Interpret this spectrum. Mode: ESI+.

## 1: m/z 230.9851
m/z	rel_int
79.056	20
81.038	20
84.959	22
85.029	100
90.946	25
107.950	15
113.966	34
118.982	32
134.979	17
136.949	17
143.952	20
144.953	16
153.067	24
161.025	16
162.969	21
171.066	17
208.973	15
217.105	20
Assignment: No formula scored well. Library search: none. Eluted at 88 s.

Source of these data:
Species: Mus musculus
Mass spectrometer: maXis
Material: heart tissue
Health: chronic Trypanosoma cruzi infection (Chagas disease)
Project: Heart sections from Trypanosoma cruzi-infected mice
